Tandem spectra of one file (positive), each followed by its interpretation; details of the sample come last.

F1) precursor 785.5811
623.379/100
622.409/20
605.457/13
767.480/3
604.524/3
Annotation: Best ion formula, uncertain: C43H82N2O8P+. Some main peaks are unassigned, so the spectrum may be mixed. tR 4951 s. Energy setting: 35.

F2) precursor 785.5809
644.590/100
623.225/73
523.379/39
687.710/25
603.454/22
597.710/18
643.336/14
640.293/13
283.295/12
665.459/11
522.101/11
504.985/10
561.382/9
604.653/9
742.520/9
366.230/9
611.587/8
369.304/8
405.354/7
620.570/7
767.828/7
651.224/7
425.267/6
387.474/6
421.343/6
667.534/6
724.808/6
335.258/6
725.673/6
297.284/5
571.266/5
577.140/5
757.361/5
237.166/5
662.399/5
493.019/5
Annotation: Likely the lipid PE 38:4 (C43H78NO8P, [M+NH4]+). Some main peaks are unassigned, so the spectrum may be mixed. tR 5078 s. Energy setting: 35.

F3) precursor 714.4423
517.352/100 "C31H49O6+"
661.324/17
499.432/15
679.280/9
696.451/9
601.668/7
695.560/6
678.319/4
307.274/3
285.280/3
647.453/3
535.421/3
599.488/3
425.155/3
660.642/3
697.272/2
564.403/2
600.471/2
Annotation: Best ion formula, uncertain: C37H64NO12+. tR 5079 s. Energy setting: 35.

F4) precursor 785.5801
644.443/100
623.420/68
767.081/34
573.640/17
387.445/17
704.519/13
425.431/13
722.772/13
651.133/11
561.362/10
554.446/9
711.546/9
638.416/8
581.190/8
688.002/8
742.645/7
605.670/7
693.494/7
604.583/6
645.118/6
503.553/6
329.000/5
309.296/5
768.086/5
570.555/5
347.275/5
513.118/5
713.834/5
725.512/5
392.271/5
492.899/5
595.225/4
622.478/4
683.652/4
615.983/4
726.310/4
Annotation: Tentatively the lipid PE 38:4 (C43H78NO8P, [M+NH4]+). Some main peaks are unassigned, so the spectrum may be mixed. tR 5099 s. Energy setting: 35.

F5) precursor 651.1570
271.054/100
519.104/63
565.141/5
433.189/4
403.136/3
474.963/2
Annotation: Formula candidates: C26H35O17S+ (82% of fragment height). tR 5406 s. Energy setting: 35.

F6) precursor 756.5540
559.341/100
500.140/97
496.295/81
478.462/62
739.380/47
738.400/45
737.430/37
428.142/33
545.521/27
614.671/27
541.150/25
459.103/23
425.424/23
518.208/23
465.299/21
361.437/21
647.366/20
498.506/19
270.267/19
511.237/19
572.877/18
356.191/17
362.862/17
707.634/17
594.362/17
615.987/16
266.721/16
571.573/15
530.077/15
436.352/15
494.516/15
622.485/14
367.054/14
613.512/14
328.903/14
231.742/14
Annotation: Tentatively the lipid PC 34:3 (C42H78NO8P, [M+H]+). Some main peaks are unassigned, so the spectrum may be mixed. tR 5456 s. Energy setting: 35.

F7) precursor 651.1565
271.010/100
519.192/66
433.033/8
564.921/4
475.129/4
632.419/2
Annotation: Formula candidates: C21H37N2O17P2+ (81% of fragment height). tR 5574 s. Energy setting: 35.

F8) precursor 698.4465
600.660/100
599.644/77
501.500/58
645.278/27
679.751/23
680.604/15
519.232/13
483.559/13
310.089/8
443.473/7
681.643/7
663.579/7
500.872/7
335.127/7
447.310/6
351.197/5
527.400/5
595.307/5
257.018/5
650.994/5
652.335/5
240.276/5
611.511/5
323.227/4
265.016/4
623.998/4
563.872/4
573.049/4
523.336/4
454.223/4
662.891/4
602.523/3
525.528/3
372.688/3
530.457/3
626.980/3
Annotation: Best ion formula, uncertain: C37H64NO11+. A better scan would help confirm this. Some main peaks are unassigned, so the spectrum may be mixed. tR 5578 s. Energy setting: 35.

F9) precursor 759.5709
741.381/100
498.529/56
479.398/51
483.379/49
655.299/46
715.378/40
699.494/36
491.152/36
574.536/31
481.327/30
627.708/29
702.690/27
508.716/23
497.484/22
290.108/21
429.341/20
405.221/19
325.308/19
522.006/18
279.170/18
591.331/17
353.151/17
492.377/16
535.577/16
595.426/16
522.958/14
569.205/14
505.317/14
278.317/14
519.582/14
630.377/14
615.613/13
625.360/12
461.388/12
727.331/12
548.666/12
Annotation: Best ion formula, uncertain: C42H81NO8P+. The selected precursor is its M+1 isotope peak. tR 5588 s. Energy setting: 35.

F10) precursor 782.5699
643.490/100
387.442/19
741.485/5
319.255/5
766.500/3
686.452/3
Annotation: Best ion formula, uncertain: C44H81NO8P+. tR 5681 s. Energy setting: 35.

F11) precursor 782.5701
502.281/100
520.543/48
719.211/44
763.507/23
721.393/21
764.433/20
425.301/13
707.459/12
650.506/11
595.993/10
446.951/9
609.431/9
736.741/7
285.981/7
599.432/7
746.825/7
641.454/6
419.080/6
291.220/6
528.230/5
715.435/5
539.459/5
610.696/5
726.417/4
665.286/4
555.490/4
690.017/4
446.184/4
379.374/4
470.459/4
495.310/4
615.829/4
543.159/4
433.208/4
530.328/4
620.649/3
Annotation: Best ion formula, uncertain: C44H81NO8P+. A better scan would help confirm this. Some main peaks are unassigned, so the spectrum may be mixed. tR 5718 s. Energy setting: 35.

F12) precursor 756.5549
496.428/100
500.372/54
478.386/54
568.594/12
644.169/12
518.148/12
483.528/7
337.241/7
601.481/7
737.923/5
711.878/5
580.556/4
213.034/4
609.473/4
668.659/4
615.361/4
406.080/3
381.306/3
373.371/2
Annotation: Formula candidates: C42H79NO8P+ (67% of fragment height). If right, neutral C42H78NO8P, [M+H]+. Assuming C42H79NO8P+: fragments: 601.481 C38H65O5+, 500.372 C24H55NO7P+. tR 5719 s. Energy setting: 35.

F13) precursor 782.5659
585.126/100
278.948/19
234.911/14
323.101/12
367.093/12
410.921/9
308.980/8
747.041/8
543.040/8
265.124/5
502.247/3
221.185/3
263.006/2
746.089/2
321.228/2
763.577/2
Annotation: Best ion formula, uncertain: C44H81NO8P+. A better scan would help confirm this. Some main peaks are unassigned, so the spectrum may be mixed. tR 5856 s. Energy setting: 35.

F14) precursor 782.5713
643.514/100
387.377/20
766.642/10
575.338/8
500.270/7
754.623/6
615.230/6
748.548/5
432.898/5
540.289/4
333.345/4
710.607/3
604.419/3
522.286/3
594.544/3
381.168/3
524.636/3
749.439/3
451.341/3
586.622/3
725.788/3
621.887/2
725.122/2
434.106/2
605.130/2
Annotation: Best ion formula, uncertain: C44H81NO8P+. A better scan would help confirm this. tR 5911 s. Energy setting: 35.

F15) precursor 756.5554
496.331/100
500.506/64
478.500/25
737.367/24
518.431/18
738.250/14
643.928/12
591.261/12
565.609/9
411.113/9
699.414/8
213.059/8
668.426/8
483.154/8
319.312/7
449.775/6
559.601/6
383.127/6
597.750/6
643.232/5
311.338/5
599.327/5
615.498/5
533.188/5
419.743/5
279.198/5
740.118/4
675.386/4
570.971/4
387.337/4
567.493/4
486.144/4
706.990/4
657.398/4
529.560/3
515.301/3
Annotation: Formula candidates: C42H79NO8P+ (47% of fragment height). tR 5935 s. Energy setting: 35.

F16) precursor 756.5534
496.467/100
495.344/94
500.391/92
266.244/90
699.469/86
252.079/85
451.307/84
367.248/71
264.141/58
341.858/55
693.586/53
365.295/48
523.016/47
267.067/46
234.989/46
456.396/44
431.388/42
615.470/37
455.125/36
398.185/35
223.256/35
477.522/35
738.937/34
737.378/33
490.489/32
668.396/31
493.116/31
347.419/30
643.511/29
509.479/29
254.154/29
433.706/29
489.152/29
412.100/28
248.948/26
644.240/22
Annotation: Best ion formula, uncertain: C42H79NO8P+. tR 6106 s. Energy setting: 35.

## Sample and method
Listed for the study as a whole: Petroselinum crispum, blank sample
Acquired on: LTQ-FT (Thermo Fisher Scientific)
This injection: organism: Petroselinum crispum; tissue: shoot; treatment: greenhouse grown, 34S labeled
Project: LC-MS analysis of parsley
